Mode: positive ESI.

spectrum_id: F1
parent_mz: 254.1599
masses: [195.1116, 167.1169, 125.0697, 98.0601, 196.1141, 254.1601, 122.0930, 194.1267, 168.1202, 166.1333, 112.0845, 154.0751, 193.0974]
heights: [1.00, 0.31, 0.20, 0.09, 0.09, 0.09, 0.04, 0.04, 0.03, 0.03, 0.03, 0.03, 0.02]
annotation: ["C10H15N2O2+ loss of CH5N3", "C9H15N2O+ loss of C2H5N3O", "C6H9N2O+", "C5H8NO+", null, "C11H20N5O2+ (precursor)", null, null, null, null, null, null, null]
Interpretation: [M+H]+ of C11H19N5O2; a weak lead is Verpacamide A, NC(N)=NCCCC1NC(=O)C2CCCN2C1=O or something close to it. Confidence 0.68. Retention time: 0.4 min.
Ranked candidates for C11H19N5O2 [M+H]+: Verpacamide A, NC(N)=NCCCC1NC(=O)C2CCCN2C1=O: 0.68 | something else: 0.32

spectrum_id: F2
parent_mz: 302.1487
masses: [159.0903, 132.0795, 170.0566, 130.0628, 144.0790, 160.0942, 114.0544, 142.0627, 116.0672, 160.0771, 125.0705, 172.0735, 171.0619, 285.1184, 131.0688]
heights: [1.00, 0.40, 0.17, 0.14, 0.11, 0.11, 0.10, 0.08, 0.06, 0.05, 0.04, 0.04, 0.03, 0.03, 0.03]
annotation: ["C10H11N2+", "C9H10N+", "C6H8N3O3+", "C9H8N+", "C10H10N+", null, "C5H8NO2+", "C10H8N+", null, null, null, null, null, null, null]
Interpretation: [M+H]+ of C16H19N3O3; probably trp-pro, NC(Cc1c[nH]c2ccccc12)C(=O)N1CCCC1C(=O)O or a near isomer. Class: Carboxylic acids and derivatives. Confidence 0.85. Retention time: 3.3 min.
Ranked candidates for C16H19N3O3 [M+H]+: trp-pro, NC(Cc1c[nH]c2ccccc12)C(=O)N1CCCC1C(=O)O: 0.85 | something else: 0.15

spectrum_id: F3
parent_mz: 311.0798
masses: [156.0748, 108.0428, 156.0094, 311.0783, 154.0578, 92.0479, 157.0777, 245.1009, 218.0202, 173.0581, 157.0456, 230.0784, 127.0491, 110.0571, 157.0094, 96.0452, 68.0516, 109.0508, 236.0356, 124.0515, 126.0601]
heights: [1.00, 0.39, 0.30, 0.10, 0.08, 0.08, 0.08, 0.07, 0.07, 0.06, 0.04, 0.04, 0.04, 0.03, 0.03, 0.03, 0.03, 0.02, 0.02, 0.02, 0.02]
annotation: ["C6H10N3O2+ from *Nc1cc(OC)nc(OC)n1", "C6H6NO+", "C6H6NO2S+ from *S(=O)(=O)c1ccc(N)cc1", "C12H15N4O4S+ (precursor)", null, "C6H6N+ from *c1ccc(N)cc1", null, "C12H13N4O2+ loss of H2O2S", null, null, null, null, null, null, null, null, null, null, null, null, null]
Interpretation: Likely Sulfadimethoxine, COc1cc(NS(=O)(=O)c2ccc(N)cc2)nc(OC)n1 (C12H14N4O4S, [M+H]+). Class: Benzene and substituted derivatives. Confidence 0.78. Retention time: 4.4 min.
Ranked candidates for C12H14N4O4S [M+H]+: Sulfadimethoxine, COc1cc(NS(=O)(=O)c2ccc(N)cc2)nc(OC)n1: 0.78 | sulphamoprine, COc1cc(OC)nc(NS(=O)(=O)c2ccc(N)cc2)n1: 0.09 | Sulfadoxine, COc1ncnc(NS(=O)(=O)c2ccc(N)cc2)c1OC: 0.05 | something else: 0.08

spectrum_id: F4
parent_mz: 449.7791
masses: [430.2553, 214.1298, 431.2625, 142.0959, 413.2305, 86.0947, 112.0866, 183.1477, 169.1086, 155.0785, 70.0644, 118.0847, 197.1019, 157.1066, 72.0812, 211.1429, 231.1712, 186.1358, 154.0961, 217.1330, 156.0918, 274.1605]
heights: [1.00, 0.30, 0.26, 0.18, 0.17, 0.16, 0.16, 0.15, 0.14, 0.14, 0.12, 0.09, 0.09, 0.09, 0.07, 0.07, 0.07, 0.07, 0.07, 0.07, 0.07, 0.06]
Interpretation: By mass alone: 118.0847 C5H12NO2+, 86.0947 C5H12N+, 72.0812 C4H10N+, 70.0644 C4H8N+. Often a marker: 86.0947 (leucine or isoleucine immonium); isomers are possible. Retention time: 4.5 min.

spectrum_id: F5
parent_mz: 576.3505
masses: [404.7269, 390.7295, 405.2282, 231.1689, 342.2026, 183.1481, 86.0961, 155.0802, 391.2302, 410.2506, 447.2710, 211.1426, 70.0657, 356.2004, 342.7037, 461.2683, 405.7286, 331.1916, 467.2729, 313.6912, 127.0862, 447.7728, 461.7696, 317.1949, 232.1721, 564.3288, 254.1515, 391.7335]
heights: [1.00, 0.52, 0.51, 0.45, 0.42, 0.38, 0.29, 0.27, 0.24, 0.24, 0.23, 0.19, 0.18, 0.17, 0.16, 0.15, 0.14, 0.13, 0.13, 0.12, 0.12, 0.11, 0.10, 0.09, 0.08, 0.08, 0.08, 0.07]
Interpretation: By mass alone: 86.0961 C5H12N+, 70.0657 C4H8N+. Often a marker: 86.0961 (leucine or isoleucine immonium), 70.0657 (proline immonium); isomers are possible. Retention time: 4.6 min.

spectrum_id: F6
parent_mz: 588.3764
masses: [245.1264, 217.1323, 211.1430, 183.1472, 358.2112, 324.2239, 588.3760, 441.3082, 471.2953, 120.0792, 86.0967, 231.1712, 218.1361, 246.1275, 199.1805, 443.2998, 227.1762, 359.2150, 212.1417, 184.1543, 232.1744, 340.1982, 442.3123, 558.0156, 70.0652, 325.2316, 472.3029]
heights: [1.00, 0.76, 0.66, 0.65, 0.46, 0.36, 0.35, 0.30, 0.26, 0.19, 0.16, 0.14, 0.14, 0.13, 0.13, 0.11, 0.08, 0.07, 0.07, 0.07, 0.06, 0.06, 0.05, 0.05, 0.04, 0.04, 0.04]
annotation: ["C14H17N2O2+", "C13H17N2O+", "C11H19N2O2+", "C10H19N2O+", "C20H28N3O3+", null, "C31H50N5O6+ (precursor)", null, "C26H39N4O4+", "C8H10N+", "C5H12N+", null, null, null, "C11H23N2O+", null, null, null, "C15H18N+", "C8H18N5+", null, null, null, null, "C4H8N+", null, null]
Interpretation: [M+H]+ of C31H49N5O6; a weak lead is CCC(C)C(NC(=O)C1CCCN1C(=O)C(N)Cc1ccccc1)C(=O)NC(CC(C)C)C(=O)NC(C(=O)O)C(C)C or something close to it. Class: Polypeptides. Confidence 0.52. Retention time: 4.6 min.
Ranked candidates for C31H49N5O6 [M+H]+: CCC(C)C(NC(=O)C(NC(=O)C1CCCN1C(=O)C(N)Cc1ccccc1)C(C)CC)C(=O)NC(C(=O)O)C(C)C: 0.15 | CCC(C)C(NC(=O)C1CCCN1C(=O)C(N)Cc1ccccc1)C(=O)NC(CC(C)C)C(=O)NC(C(=O)O)C(C)C: 0.04 | something else: 0.81

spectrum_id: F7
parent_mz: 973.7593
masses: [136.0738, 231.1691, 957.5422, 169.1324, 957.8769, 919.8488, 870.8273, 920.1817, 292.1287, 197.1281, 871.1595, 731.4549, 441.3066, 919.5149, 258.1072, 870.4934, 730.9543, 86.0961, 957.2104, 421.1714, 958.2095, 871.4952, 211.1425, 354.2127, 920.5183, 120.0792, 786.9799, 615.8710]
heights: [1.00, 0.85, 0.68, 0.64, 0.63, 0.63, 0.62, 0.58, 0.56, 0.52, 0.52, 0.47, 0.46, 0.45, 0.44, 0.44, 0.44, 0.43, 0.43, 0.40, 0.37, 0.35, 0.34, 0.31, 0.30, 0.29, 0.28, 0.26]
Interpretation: By mass alone: 86.0961 C5H12N+. Often a marker: 86.0961 (leucine or isoleucine immonium); isomers are possible. Retention time: 5.1 min.

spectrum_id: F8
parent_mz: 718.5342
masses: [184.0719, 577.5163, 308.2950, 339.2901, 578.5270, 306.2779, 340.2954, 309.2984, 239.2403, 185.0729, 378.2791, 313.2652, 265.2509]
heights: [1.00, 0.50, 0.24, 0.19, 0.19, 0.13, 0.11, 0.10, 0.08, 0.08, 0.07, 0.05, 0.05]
annotation: ["C5H15NO4P+", "C37H69O4+", "C20H38NO+", null, "C33H73NO4P+", "C20H36NO+", "C24H38N+", null, null, null, null, null, "C18H33O+"]
Interpretation: Tentative composition C39H77NO8P+. A better scan would help confirm this. Confidence 0.71. Retention time: 8.5 min.

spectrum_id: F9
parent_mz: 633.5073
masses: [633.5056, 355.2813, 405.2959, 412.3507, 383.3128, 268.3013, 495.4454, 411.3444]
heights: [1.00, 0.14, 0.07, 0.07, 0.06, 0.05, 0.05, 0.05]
annotation: ["C37H70NaO6+ (precursor)", null, "C23H42NaO4+", null, null, null, "C33H60NaO+", null]
Interpretation: Likely formula C37H70O6 ([M+Na]+, ion C37H70NaO6+). Class: Glycerolipids. Confidence 0.91. Retention time: 10.1 min.

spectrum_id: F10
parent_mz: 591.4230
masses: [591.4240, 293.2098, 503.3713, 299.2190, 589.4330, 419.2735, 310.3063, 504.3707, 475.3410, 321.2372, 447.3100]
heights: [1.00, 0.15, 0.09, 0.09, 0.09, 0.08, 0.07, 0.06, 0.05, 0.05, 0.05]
annotation: ["C33H60NaO7+ (precursor)", null, null, null, null, "C23H40NaO5+", null, null, "C27H48NaO5+", null, null]
Interpretation: Tentative composition C33H60NaO7+. A better scan would help confirm this. Confidence 0.73. Retention time: 10.3 min.

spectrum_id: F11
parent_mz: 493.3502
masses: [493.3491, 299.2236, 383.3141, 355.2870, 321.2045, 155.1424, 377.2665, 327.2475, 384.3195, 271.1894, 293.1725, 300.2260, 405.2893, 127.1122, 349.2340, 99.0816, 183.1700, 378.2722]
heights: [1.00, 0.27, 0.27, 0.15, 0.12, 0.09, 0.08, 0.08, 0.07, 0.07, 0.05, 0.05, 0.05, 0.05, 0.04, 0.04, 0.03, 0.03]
annotation: ["C27H50NaO6+ (precursor)", null, null, null, "C17H30NaO4+", "C10H19O+", "C21H38NaO4+", null, null, "C15H27O4+", "C15H26NaO4+", null, null, "C8H15O+", "C19H34NaO4+", "C6H11O+", null, null]
Interpretation: Composition C27H50NaO6+; not identified further. Confidence 0.99. Retention time: 10.3 min.

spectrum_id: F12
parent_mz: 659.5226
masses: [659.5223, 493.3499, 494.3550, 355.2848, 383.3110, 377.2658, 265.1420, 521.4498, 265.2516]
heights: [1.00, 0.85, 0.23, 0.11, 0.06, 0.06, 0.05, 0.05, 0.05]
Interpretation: Composition C39H72NaO6+; not identified further. A better scan would help confirm this. Retention time: 10.4 min.

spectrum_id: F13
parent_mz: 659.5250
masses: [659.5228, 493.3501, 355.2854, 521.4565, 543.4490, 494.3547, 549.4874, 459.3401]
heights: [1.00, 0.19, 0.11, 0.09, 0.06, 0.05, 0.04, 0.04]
annotation: ["C39H72NaO6+ (precursor)", null, "C21H39O4+", "C33H61O4+", null, null, null, "C27H48NaO4+"]
Interpretation: Tentative composition C39H72NaO6+. A better scan would help confirm this. Confidence 0.71. Retention time: 10.4 min.

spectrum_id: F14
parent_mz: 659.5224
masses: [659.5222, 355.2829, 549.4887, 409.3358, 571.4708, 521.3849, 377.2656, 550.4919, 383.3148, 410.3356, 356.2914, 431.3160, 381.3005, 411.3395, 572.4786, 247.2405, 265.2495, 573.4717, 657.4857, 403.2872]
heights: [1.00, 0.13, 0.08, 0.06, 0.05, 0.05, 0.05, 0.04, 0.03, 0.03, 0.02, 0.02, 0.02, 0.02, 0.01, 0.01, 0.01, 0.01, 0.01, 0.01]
annotation: ["C39H72NaO6+ (precursor)", null, "C35H65O4+", null, null, null, null, null, "C23H43O4+", null, null, null, "C23H41O4+", null, null, null, null, null, null, null]
Interpretation: Tentative composition C39H72NaO6+. Retention time: 10.7 min.

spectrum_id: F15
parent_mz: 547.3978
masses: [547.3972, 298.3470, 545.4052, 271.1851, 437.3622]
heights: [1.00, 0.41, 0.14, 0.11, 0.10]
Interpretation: Composition C31H56NaO6+; not identified further. A better scan would help confirm this. Retention time: 10.8 min.

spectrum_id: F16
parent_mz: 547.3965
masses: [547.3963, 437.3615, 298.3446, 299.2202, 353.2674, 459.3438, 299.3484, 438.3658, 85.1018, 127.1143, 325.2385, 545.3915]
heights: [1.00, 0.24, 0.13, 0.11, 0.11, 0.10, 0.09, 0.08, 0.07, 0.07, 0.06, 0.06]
annotation: [null, null, null, null, null, null, null, null, "C6H13+", null, "C19H33O4+", null]
Interpretation: Tentative composition C31H56NaO6+. Retention time: 10.8 min.

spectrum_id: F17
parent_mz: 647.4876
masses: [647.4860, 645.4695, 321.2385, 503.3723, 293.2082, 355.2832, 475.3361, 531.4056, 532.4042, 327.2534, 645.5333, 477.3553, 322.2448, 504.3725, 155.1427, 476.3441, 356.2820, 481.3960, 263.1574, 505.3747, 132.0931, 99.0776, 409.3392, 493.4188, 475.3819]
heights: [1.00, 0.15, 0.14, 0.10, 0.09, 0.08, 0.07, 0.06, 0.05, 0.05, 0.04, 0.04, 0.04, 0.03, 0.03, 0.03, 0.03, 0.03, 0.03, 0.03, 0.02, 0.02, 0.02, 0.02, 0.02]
annotation: ["C37H68NaO7+ (precursor)", null, null, "C29H52NaO5+", null, null, "C27H48NaO5+", null, null, "C19H35O4+", null, null, null, null, "C10H19O+", null, null, "C31H54NaO2+", "C14H24NaO3+", null, null, null, "C27H46NaO+", null, null]
Interpretation: Tentative composition C37H68NaO7+. A better scan would help confirm this. Confidence 0.70. Retention time: 11.0 min.

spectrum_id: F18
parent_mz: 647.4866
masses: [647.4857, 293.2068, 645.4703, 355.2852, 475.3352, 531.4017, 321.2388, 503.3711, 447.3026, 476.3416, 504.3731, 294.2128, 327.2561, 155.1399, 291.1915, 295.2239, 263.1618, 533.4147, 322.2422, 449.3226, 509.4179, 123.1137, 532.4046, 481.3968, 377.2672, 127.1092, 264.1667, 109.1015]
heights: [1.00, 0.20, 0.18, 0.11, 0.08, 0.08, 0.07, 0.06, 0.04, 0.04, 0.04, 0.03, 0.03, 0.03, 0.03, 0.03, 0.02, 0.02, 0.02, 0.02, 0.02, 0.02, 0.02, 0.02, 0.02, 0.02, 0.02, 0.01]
annotation: ["C37H68NaO7+ (precursor)", null, null, "C21H39O4+", "C27H48NaO5+", "C31H56NaO5+", null, "C29H52NaO5+", "C25H44NaO5+", null, null, null, null, "C10H19O+", null, null, null, null, null, null, null, null, null, "C31H54NaO2+", null, "C8H15O+", null, "C8H13+"]
Interpretation: Tentative composition C37H68NaO7+. A better scan would help confirm this. Confidence 0.72. Retention time: 11.1 min.

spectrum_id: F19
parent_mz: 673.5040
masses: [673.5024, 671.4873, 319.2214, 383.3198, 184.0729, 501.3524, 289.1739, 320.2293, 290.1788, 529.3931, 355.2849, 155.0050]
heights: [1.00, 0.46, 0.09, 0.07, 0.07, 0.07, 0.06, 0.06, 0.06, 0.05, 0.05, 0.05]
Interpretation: Tentative composition C39H70NaO7+. A better scan would help confirm this. Retention time: 11.1 min.

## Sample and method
Source given for the study: food metagenome
Acquired on: maXis
Material: Pecorino Crusca Antico 2 years
Method: C18 reverse phase UHPLC, maXis Impact HD, ESI positive, LC-MS/MS
Extract: ethanol-water (19:1)
Study: GFOP - Food - Italy - Italy plate1
Tags: food, Italy
